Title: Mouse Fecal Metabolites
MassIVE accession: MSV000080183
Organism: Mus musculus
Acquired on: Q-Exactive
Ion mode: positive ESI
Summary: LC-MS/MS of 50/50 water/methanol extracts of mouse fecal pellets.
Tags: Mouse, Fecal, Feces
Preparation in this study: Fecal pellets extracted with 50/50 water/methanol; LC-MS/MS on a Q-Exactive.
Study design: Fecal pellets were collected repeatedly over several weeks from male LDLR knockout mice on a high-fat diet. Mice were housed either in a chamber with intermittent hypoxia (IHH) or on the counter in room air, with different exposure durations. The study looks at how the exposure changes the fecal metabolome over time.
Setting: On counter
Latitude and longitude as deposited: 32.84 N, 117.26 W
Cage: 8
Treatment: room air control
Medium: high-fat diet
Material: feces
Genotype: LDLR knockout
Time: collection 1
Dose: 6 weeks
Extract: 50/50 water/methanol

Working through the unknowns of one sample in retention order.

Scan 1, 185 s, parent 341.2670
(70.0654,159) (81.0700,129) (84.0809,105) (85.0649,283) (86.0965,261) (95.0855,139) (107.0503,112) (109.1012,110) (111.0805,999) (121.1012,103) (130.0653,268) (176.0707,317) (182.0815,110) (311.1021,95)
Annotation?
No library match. No formula scored well. Small ions: 130.0653 C9H8N+, 109.1012 C8H13+, 107.0503 C7H7O+, 95.0855 C7H11+, 86.0965 C5H12N+, 84.0809 C5H10N+, 81.0700 C6H9+, 70.0654 C4H8N+.

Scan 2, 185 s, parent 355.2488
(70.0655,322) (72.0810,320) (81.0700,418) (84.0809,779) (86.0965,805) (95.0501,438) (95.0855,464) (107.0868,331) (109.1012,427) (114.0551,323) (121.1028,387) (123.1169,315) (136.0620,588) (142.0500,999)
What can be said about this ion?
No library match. No formula scored well. Small ions: 142.0500 C6H8NO3+, 123.1169 C9H15+, 114.0551 C5H8NO2+, 109.1012 C8H13+, 107.0868 C8H11+, 95.0855 C7H11+, 95.0501 C6H7O+, 86.0965 C5H12N+, 84.0809 C5H10N+, 81.0700 C6H9+, 72.0810 C4H10N+, 70.0655 C4H8N+.

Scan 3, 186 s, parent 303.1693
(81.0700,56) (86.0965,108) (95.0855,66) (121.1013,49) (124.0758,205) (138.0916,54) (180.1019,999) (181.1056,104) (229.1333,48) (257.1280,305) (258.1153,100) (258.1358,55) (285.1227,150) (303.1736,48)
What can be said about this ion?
Ion formula probably C17H23N2O3+. This scan alone may not settle the call. Confidence 0.60.
Fragment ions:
  81.0700: C6H9+
  86.0965: C5H12N+
  95.0855: C7H11+
  124.0758: C7H10NO+
  138.0916: C8H12NO+
  180.1019: C10H14NO2+
  229.1333: C14H17N2O+ (C3H6O2 lost)
  257.1280: C15H17N2O2+ (C2H6O lost)
  303.1736: C17H23N2O3+ (precursor)

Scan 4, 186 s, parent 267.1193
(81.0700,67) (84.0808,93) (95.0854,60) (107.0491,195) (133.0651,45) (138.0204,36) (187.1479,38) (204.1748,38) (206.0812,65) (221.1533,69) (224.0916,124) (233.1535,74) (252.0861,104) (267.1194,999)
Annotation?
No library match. No formula scored well. Small ions: 95.0854 C7H11+, 81.0700 C6H9+.

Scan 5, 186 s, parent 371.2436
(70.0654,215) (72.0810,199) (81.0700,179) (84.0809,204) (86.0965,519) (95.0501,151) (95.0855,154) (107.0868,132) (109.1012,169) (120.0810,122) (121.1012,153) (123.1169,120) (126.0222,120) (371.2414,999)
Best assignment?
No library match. Ranked ion formulas (unconfirmed): C21H31N4O2+ (100% of fragment height). Small ions: 123.1169 C9H15+, 120.0810 C8H10N+, 109.1012 C8H13+, 107.0868 C8H11+, 95.0855 C7H11+, 95.0501 C6H7O+, 86.0965 C5H12N+, 84.0809 C5H10N+, 81.0700 C6H9+, 72.0810 C4H10N+, 70.0654 C4H8N+.

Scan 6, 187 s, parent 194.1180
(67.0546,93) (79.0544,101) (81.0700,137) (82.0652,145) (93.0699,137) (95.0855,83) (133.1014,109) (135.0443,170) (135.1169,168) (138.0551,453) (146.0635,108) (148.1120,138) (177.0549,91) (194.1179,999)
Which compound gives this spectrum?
Ion C11H16NO2+, likely [M+H]+ of C11H15NO2; structure open. Confidence 0.85.
Fragment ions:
  67.0546: C5H7+
  79.0544: C6H7+
  81.0700: C6H9+
  82.0652: C5H8N+
  93.0699: C7H9+
  95.0855: C7H11+ (C4H5NO2 lost)
  133.1014: C10H13+ (CH3NO2 lost)
  135.0443: C8H7O2+ (C3H9N lost)
  135.1169: C10H15+ (CHNO2 lost)
  138.0551: C7H8NO2+ (C4H8 lost)
  148.1120: C10H14N+ (CH2O2 lost)
  194.1179: C11H16NO2+ (precursor)

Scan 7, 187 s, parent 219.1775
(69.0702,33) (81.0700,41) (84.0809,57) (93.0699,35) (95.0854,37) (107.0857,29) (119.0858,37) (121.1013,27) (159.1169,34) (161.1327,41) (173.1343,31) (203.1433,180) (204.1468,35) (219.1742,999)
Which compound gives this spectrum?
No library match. No formula scored well.

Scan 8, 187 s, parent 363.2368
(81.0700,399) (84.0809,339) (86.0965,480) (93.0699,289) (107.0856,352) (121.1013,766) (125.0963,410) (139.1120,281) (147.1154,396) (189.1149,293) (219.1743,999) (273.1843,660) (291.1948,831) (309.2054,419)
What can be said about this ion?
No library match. No formula scored well. Mass differences fit 3 H2O to 309.2054. Small ions: 107.0856 C8H11+, 93.0699 C7H9+, 86.0965 C5H12N+, 84.0809 C5H10N+, 81.0700 C6H9+.

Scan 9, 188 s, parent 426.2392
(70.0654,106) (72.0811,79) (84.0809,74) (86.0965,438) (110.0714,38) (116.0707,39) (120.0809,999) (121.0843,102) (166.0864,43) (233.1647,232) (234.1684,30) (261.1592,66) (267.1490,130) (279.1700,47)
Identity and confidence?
Tentatively Leu-Phe-Phe, CC(C)CC(N)C(=O)NC(Cc1ccccc1)C(=O)NC(Cc1ccccc1)C(=O)O or a related isomer (C24H31N3O4, [M+H]+). Likely class: Polypeptides. Confidence 0.53.
Fragment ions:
  70.0654: C4H8N+
  72.0811: C4H10N+
  84.0809: C5H10N+
  86.0965: C5H12N+
  120.0809: C8H10N+
  166.0864: C9H12NO2+
  233.1647: C14H21N2O+
  261.1592: C15H21N2O2+
  267.1490: C17H19N2O+
  279.1700: C15H23N2O3+
Ranked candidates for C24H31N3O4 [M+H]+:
  Phe-Leu-Phe, CC(C)CC(NC(=O)C(N)Cc1ccccc1)C(=O)NC(Cc1ccccc1)C(=O)O (25%)
  Leu-Phe-Phe, CC(C)CC(N)C(=O)NC(Cc1ccccc1)C(=O)NC(Cc1ccccc1)C(=O)O (14%)
  Phe-Phe-Leu, CC(C)CC(NC(=O)C(Cc1ccccc1)NC(=O)C(N)Cc1ccccc1)C(=O)O (4%)
  Phe-Ile-Phe, CCC(C)C(NC(=O)C(N)Cc1ccccc1)C(=O)NC(Cc1ccccc1)C(=O)O (3%)
  other (54%)

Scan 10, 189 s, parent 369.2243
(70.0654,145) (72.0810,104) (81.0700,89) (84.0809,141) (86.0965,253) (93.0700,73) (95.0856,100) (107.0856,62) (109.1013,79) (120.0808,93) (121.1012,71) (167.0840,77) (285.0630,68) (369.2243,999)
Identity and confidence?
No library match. No formula scored well. Small ions: 120.0808 C8H10N+, 109.1013 C8H13+, 107.0856 C8H11+, 95.0856 C7H11+, 93.0700 C7H9+, 86.0965 C5H12N+, 84.0809 C5H10N+, 81.0700 C6H9+, 72.0810 C4H10N+, 70.0654 C4H8N+.

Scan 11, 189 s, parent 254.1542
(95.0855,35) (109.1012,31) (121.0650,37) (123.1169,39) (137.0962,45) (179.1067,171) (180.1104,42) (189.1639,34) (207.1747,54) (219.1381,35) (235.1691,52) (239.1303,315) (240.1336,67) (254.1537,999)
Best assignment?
Ion formula probably C17H20NO+. Confidence 0.74.
Fragment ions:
  95.0855: C7H11+
  109.1012: C8H13+
  121.0650: C8H9O+
  123.1169: C9H15+
  137.0962: C9H13O+
  254.1537: C17H20NO+ (precursor)

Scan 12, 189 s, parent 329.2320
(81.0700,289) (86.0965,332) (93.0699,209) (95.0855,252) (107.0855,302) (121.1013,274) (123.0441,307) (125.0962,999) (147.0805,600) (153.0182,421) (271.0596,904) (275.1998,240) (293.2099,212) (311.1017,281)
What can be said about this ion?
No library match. No formula scored well. Mass differences fit 2 H2O to 293.2099, 3 H2O to 275.1998. Small ions: 107.0855 C8H11+, 95.0855 C7H11+, 93.0699 C7H9+, 86.0965 C5H12N+, 81.0700 C6H9+.

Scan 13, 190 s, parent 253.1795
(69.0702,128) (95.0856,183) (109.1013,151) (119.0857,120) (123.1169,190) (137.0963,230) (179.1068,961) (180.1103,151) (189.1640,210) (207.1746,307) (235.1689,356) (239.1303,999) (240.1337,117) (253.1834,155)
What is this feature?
Ion C15H25O3+, likely [M+H]+ of C15H24O3; structure open. Confidence 0.90.
Fragment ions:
  69.0702: C5H9+
  95.0856: C7H11+
  109.1013: C8H13+
  119.0857: C9H11+
  123.1169: C9H15+
  137.0963: C9H13O+
  179.1068: C11H15O2+ (C4H10O lost)
  189.1640: C14H21+ (CH2O2 + H2O lost)
  207.1746: C14H23O+ (CH2O2 lost)
  235.1689: C15H23O2+ (H2O lost)

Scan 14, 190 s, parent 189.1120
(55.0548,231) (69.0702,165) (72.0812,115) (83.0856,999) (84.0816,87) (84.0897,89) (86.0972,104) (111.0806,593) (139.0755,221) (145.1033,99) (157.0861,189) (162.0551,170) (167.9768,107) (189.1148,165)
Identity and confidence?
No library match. No formula scored well. Mass differences fit CH4O to 157.0861. Small ions: 86.0972 C5H12N+, 84.0816 C5H10N+, 83.0856 C6H11+, 72.0812 C4H10N+, 69.0702 C5H9+, 55.0548 C4H7+.

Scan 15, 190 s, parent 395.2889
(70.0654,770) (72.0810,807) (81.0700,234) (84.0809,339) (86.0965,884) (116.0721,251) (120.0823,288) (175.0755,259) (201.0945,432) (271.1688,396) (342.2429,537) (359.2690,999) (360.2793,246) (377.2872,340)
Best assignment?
Ion C22H39N2O4+, likely [M+H]+ of C22H38N2O4; structure open. Confidence 0.86.
Fragment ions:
  70.0654: C4H8N+
  72.0810: C4H10N+
  81.0700: C6H9+
  84.0809: C5H10N+
  86.0965: C5H12N+
  175.0755: C11H11O2+
  342.2429: C22H32NO2+ (2 H2O + NH3 lost)
  359.2690: C22H35N2O2+ (2 H2O lost)

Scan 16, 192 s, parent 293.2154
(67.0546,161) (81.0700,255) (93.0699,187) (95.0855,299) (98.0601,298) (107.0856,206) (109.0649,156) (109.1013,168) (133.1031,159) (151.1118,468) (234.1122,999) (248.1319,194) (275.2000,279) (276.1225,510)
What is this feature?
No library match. No formula scored well. Small ions: 93.0699 C7H9+, 81.0700 C6H9+, 67.0546 C5H7+.

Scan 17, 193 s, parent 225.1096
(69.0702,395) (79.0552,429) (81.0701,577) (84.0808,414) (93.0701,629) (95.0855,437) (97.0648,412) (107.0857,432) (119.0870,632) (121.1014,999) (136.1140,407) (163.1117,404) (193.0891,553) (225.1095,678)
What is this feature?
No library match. No formula scored well. Small ions: 95.0855 C7H11+, 84.0808 C5H10N+, 81.0701 C6H9+, 69.0702 C5H9+.

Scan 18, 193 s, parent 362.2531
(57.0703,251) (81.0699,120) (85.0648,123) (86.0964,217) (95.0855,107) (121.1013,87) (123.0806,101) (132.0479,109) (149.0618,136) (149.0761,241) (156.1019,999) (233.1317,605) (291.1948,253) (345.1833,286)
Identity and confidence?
Ion formula C18H36NO6+; adduct and structure open. This scan alone may not settle the call. Confidence 0.98.
Fragment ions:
  57.0703: C4H9+
  81.0699: C6H9+
  85.0648: C5H9O+
  95.0855: C7H11+
  123.0806: C8H11O+
  156.1019: C8H14NO2+
  291.1948: C18H27O3+ (H9NO3 lost)

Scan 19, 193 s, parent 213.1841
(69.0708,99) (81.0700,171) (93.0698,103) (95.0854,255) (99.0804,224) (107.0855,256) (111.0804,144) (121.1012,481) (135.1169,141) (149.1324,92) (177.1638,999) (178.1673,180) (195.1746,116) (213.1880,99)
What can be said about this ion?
Ion C13H25O2+, likely [M+H]+ of C13H24O2; structure open. Confidence 0.87.
Fragment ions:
  69.0708: C5H9+
  81.0700: C6H9+
  93.0698: C7H9+
  95.0854: C7H11+
  99.0804: C6H11O+
  107.0855: C8H11+
  111.0804: C7H11O+
  135.1169: C10H15+ (C3H10O2 lost)
  149.1324: C11H17+ (C2H8O2 lost)
  177.1638: C13H21+ (2 H2O lost)
  195.1746: C13H23O+ (H2O lost)

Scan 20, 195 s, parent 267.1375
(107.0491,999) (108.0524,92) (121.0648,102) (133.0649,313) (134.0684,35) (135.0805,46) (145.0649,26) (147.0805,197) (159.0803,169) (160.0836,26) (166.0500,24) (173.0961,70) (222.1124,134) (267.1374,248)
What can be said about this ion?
Ion C18H19O2+, likely [M+H]+ of C18H18O2; structure open. Confidence 0.78.
Fragment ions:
  107.0491: C7H7O+
  121.0648: C8H9O+
  133.0649: C9H9O+
  135.0805: C9H11O+
  147.0805: C10H11O+
  159.0803: C11H11O+
  173.0961: C12H13O+ (C6H6O lost)
  267.1374: C18H19O2+ (precursor)
Ranked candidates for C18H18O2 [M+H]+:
  4b,5,6,10b,11,12-hexahydrochrysene-2,8-diol, Oc1ccc2c(c1)CCC1c3ccc(O)cc3CCC21 (8%)
  Oc1ccc2c(c1)CCC1(C2)Cc2ccc(O)cc2C1 (5%)
  Oc1ccc2c(c1)CC1(CC2)Cc2ccc(O)cc2C1 (4%)
  other (83%)

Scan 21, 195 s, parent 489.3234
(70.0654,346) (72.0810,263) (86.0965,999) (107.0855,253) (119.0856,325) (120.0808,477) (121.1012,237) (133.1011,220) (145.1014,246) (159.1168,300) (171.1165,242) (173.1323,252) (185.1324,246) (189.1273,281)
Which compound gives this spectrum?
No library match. No formula scored well. Small ions: 159.1168 C12H15+, 145.1014 C11H13+, 133.1011 C10H13+, 120.0808 C8H10N+, 119.0856 C9H11+, 107.0855 C8H11+, 86.0965 C5H12N+, 72.0810 C4H10N+, 70.0654 C4H8N+.

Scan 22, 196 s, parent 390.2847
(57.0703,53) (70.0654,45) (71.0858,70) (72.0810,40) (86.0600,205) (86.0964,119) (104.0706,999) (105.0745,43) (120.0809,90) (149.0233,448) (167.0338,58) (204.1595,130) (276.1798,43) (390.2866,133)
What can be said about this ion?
Ion formula probably C20H40NO6+. This spectrum alone may not be enough to confirm it. Confidence 0.58.
Fragment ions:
  57.0703: C4H9+
  71.0858: C5H11+
  149.0233: C8H5O3+
  167.0338: C8H7O4+
  204.1595: C10H22NO3+
  276.1798: C13H26NO5+
  390.2866: C20H40NO6+ (precursor)

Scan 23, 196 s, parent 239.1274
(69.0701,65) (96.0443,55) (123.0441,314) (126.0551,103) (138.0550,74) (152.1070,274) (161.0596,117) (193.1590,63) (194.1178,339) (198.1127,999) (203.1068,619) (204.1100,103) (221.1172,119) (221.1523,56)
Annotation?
Ion formula probably C13H19O4+. This spectrum alone may not be enough to confirm it. Some main peaks are unassigned, so the spectrum may be mixed.

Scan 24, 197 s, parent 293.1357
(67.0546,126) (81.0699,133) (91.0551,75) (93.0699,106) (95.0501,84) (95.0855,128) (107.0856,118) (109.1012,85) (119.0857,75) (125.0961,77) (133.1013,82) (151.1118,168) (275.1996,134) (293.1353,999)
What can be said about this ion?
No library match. No formula scored well. Small ions: 133.1013 C10H13+, 119.0857 C9H11+, 109.1012 C8H13+, 107.0856 C8H11+, 95.0855 C7H11+, 95.0501 C6H7O+, 93.0699 C7H9+, 91.0551 C7H7+, 81.0699 C6H9+, 67.0546 C5H7+.

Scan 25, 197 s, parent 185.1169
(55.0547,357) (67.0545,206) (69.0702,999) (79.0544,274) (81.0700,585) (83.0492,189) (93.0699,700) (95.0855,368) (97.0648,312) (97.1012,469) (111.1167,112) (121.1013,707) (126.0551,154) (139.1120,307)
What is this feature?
Ion C10H17O3+, likely [M+H]+ of C10H16O3; structure open. Confidence 0.79.
Fragment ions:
  55.0547: C4H7+
  67.0545: C5H7+
  69.0702: C5H9+
  79.0544: C6H7+
  81.0700: C6H9+
  83.0492: C5H7O+
  93.0699: C7H9+ (C3H8O3 lost)
  95.0855: C7H11+ (C3H6O3 lost)
  97.0648: C6H9O+ (C4H8O2 lost)
  97.1012: C7H13+ (C3H4O3 lost)
  111.1167: C8H15+ (C2H2O3 lost)
  139.1120: C9H15O+ (CH2O2 lost)
Ranked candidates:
  Sebacic acid, O=C(O)CCCCCCCCC(=O)O as [M+H-H2O]+ (18%)
  oxacycloundecane-2,11-dione, O=C1CCCCCCCCC(=O)O1 as [M+H]+ (3%)
  other (79%)

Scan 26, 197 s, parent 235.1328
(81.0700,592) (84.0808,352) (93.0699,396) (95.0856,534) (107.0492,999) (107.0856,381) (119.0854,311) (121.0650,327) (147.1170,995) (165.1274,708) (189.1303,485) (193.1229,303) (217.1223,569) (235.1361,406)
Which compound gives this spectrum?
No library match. No formula scored well. Mass differences fit H2O to 217.1223, C2H2O to 193.1229. Small ions: 147.1170 C11H15+, 119.0854 C9H11+, 107.0856 C8H11+, 95.0856 C7H11+, 93.0699 C7H9+, 84.0808 C5H10N+, 81.0700 C6H9+.

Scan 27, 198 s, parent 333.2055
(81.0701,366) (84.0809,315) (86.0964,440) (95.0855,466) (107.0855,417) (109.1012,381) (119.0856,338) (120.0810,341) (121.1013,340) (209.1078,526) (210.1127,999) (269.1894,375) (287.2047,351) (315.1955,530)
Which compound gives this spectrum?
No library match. No formula scored well. Mass differences fit H2O to 315.1955, CH2O2 + H2O to 269.1894. Small ions: 120.0810 C8H10N+, 119.0856 C9H11+, 109.1012 C8H13+, 107.0855 C8H11+, 95.0855 C7H11+, 86.0964 C5H12N+, 84.0809 C5H10N+, 81.0701 C6H9+.

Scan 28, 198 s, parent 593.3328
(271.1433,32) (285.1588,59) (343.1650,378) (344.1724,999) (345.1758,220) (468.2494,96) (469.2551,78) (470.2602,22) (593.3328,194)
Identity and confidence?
Ion C33H45N4O6+, likely [M+H]+ of C33H44N4O6; structure open. Likely class: Tetrapyrroles and derivatives. Confidence 0.74.
Fragment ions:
  285.1588: C17H21N2O2+
  343.1650: C19H23N2O4+
  468.2494: C26H34N3O5+
  469.2551: C28H37O6+
  593.3328: C33H45N4O6+ (precursor)
Ranked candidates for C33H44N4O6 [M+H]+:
  CCC1=C(C)C(Cc2[nH]c(C=C3N=C(CC4NC(=O)C(C)C4CC)C(C)=C3CCC(=O)O)c(CCC(=O)O)c2C)NC1=O (in silico) (16%)
  other (84%)

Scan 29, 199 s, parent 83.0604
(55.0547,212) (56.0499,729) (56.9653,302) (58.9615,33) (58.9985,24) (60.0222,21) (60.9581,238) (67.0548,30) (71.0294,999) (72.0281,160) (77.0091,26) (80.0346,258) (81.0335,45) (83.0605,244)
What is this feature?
Ion formula C4H7N2+; adduct and structure open. This scan alone may not settle the call. Some main peaks are unassigned, so the spectrum may be mixed.
